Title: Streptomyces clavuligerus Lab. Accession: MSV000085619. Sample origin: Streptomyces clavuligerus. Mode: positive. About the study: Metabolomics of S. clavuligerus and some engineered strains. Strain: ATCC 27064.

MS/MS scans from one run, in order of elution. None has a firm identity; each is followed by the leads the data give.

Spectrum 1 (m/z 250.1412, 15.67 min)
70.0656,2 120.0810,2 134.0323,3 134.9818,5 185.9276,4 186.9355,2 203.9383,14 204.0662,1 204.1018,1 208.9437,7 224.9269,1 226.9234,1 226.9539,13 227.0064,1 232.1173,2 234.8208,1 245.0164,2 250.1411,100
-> Likely inorganic or metal-containing ion.

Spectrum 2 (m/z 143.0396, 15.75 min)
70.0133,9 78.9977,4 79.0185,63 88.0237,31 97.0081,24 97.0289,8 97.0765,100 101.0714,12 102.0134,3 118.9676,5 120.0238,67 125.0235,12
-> Unknown.

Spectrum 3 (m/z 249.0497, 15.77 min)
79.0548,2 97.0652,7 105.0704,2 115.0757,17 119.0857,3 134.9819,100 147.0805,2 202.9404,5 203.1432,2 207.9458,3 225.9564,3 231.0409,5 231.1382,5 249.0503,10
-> Fragments: 134.9819 CH5NaO4P+, 115.0757 C6H11O2+. Best ion formula, uncertain: C7H15NaO6P+.

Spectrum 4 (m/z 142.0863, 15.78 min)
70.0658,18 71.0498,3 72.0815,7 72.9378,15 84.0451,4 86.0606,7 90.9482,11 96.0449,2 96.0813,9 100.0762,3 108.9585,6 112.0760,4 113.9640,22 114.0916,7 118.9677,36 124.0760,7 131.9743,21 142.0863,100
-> Precursor loses H2O to 124.0760, CO to 114.0916, CH2O to 112.0760, CH2O2 to 96.0813. Main product ions: 124.0760 C7H10NO+, 114.0916 C6H12NO+, 96.0813 C6H10N+, 86.0606 C4H8NO+, 72.0815 C4H10N+, 70.0658 C4H8N+. Best ion formula, uncertain: C7H12NO2+.

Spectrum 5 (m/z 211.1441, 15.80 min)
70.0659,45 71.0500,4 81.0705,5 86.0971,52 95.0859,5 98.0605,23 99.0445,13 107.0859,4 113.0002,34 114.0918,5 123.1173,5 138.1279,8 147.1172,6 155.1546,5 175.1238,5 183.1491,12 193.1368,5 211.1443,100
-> Precursor loses CO to 183.1491, 2 H2O to 175.1238. [M+H]+ of C11H18N2O2; probably Cyclo(proline-leucine), CC(C)CC1NC(=O)C2CCCN2C1=O or a near isomer. Likely class: Carboxylic acids and derivatives.
Chance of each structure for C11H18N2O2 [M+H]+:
  Cyclo(proline-leucine), CC(C)CC1NC(=O)C2CCCN2C1=O (78%)
  something else (22%)

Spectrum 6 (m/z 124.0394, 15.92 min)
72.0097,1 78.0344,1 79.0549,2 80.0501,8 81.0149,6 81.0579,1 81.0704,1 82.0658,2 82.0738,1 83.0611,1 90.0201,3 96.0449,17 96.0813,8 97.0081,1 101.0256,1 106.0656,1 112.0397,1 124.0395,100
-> Precursor loses CO to 96.0449, CO2 to 80.0501. Fragment formulas: 96.0449 C5H6NO+, 80.0501 C5H6N+, 78.0344 C5H4N+. Ion C6H6NO2+, likely [M+H]+ of C6H5NO2; structure open. Likely class: Pyridines and derivatives.
Chance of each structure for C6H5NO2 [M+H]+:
  nicotinic acid, O=C(O)c1cccnc1 (35%)
  Isonicotinic acid, O=C(O)c1ccncc1 (6%)
  something else (59%)

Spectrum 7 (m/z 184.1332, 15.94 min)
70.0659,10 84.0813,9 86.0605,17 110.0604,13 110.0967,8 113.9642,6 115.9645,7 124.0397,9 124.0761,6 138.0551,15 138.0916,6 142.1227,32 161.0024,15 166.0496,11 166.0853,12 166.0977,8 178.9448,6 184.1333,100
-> Precursor loses C2H2O to 142.1227, C2H6O to 138.0916. Ion C10H18NO2+, likely [M+H]+ of C10H17NO2; structure open.

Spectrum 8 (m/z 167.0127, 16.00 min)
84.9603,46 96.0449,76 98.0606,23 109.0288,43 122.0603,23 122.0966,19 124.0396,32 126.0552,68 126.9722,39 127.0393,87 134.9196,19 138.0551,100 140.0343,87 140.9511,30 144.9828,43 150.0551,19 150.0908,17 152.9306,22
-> No confident match or formula.

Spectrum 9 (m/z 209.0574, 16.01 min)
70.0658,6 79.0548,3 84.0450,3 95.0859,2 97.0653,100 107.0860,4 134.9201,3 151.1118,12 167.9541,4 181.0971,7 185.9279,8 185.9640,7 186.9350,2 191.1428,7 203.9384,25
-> Small ions: 97.0653 C6H9O+. Ranked ion formulas (unconfirmed): C7H14O5P+ (29% of fragment height).
